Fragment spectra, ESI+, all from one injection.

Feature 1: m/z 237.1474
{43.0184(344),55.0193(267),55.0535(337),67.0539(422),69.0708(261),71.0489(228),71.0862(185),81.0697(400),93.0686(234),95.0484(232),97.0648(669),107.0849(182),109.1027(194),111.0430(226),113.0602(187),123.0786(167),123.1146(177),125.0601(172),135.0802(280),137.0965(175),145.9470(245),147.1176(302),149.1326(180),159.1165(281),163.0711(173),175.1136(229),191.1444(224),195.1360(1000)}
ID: Best ion formula, uncertain: C14H21O3+. This spectrum alone may not be enough to confirm it. (p = 0.64).
Annotated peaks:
159.1165: C12H15+
149.1326: C11H17+
137.0965: C9H13O+
135.0802: C9H11O+
125.0601: C7H9O2+
113.0602: C6H9O2+
111.0430: C6H7O2+
107.0849: C8H11+
97.0648: C6H9O+
95.0484: C6H7O+
81.0697: C6H9+
71.0862: C5H11+
71.0489: C4H7O+
67.0539: C5H7+
55.0535: C4H7+
43.0184: C2H3O+

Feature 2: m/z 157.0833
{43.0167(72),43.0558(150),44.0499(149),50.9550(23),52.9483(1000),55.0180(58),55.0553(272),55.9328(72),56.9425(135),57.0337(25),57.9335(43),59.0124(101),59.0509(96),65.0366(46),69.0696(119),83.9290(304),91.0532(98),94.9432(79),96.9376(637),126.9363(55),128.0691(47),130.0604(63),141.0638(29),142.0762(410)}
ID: No confident match or formula.

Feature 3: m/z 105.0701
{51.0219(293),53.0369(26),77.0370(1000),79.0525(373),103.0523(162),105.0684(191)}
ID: Best ion formula, uncertain: C8H9+. This spectrum alone may not be enough to confirm it. Much of the strong signal is not assigned to this ion.

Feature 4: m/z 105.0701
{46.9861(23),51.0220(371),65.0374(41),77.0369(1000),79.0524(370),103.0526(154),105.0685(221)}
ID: Best ion formula, uncertain: C8H9+. This spectrum alone may not be enough to confirm it. Much of the strong signal is not assigned to this ion.

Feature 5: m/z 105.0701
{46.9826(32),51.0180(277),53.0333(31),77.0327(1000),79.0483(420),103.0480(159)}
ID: Best ion formula, uncertain: C8H9+. This spectrum alone may not be enough to confirm it. Much of the strong signal is not assigned to this ion.

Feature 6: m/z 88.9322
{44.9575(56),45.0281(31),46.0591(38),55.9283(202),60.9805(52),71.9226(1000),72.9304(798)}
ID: Likely inorganic or metal-containing ion. (p = 0.80).

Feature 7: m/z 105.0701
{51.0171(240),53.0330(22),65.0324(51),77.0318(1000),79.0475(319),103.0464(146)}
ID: Best ion formula, uncertain: C8H9+. This spectrum alone may not be enough to confirm it. Much of the strong signal is not assigned to this ion.

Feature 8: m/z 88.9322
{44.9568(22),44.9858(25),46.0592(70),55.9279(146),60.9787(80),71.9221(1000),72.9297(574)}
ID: Likely inorganic or metal-containing ion. (p = 0.80).

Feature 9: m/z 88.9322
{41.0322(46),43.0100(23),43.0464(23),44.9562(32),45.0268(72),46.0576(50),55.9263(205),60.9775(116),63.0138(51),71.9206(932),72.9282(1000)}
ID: Likely inorganic or metal-containing ion. (p = 0.80).

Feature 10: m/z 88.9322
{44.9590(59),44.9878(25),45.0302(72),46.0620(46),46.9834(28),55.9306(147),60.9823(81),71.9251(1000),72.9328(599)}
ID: Likely inorganic or metal-containing ion. (p = 0.80).

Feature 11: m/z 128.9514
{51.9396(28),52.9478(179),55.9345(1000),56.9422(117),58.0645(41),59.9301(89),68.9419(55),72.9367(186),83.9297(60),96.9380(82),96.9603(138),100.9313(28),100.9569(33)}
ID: Likely inorganic or metal-containing ion. (p = 0.80).

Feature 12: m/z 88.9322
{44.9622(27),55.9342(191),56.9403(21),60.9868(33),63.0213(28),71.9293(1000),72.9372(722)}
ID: Likely inorganic or metal-containing ion. (p = 0.80).

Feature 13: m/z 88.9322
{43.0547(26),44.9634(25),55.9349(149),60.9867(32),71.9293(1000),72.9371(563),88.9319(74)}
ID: Likely inorganic or metal-containing ion. (p = 0.80).

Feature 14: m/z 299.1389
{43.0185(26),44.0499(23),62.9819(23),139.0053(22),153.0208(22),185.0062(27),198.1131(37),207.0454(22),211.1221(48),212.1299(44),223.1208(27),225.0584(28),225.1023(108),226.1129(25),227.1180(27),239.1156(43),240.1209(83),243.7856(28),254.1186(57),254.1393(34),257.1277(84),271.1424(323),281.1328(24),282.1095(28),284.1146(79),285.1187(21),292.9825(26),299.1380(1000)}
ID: Losses from the precursor: CO to 271.1424, C2H2O to 257.1277. Candidate ion formulas, none certain: C17H19N2O3+, score 0.96. The first would be C17H18N2O3 as [M+H]+. If C17H19N2O3+: peaks explained: 271.1424 C16H19N2O2+, 257.1277 C15H17N2O2+, 227.1180 C14H15N2O+, 225.1023 C14H13N2O+, 211.1221 C14H15N2+, 44.0499 C2H6N+, 43.0185 C2H3O+.

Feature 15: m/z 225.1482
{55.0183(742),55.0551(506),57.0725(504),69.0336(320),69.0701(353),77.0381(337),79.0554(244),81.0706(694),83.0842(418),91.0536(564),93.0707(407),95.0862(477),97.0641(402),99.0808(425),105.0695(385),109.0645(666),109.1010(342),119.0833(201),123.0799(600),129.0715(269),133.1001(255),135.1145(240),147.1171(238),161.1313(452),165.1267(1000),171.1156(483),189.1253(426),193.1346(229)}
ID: Ion C13H21O3+, likely [M+H]+ of C13H20O3; structure open. (p = 0.86).
Annotated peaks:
171.1156: C13H15+
165.1267: C11H17O+
161.1313: C12H17+
147.1171: C11H15+
133.1001: C10H13+
123.0799: C8H11O+
109.1010: C8H13+
109.0645: C7H9O+
105.0695: C8H9+
99.0808: C6H11O+
97.0641: C6H9O+
95.0862: C7H11+
91.0536: C7H7+
81.0706: C6H9+
77.0381: C6H5+
69.0701: C5H9+
69.0336: C4H5O+
55.0551: C4H7+
55.0183: C3H3O+
Chance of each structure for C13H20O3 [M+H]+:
Methyl jasmonate, CCC=CCC1C(=O)CCC1CC(=O)OC: 36%
not listed: 64%

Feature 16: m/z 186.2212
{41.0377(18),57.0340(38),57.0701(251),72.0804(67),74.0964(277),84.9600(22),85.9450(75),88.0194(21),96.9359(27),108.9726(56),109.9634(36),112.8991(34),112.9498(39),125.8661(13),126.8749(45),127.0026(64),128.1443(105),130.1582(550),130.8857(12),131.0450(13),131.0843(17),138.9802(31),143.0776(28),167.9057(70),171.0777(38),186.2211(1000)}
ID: Best ion formula, uncertain: C12H28N+. This spectrum alone may not be enough to confirm it. (p = 0.84).
Annotated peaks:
186.2211: precursor
130.1582: C8H20N+
74.0964: C4H12N+
72.0804: C4H10N+
57.0701: C4H9+

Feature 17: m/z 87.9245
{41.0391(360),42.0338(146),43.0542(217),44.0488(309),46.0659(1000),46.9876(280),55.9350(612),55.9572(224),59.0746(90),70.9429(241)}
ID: Not annotated.

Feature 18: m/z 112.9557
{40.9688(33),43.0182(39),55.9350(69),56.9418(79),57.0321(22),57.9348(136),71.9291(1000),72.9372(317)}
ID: Likely inorganic or metal-containing ion. (p = 0.80).

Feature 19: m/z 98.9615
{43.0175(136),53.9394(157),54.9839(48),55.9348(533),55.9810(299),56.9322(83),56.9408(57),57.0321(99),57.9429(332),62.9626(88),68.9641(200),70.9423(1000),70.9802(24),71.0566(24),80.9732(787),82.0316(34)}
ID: Likely inorganic or metal-containing ion. (p = 0.80).

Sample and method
Organism: Homo sapiens
Acquired on: 6545 Q-TOF LC/MS
Study: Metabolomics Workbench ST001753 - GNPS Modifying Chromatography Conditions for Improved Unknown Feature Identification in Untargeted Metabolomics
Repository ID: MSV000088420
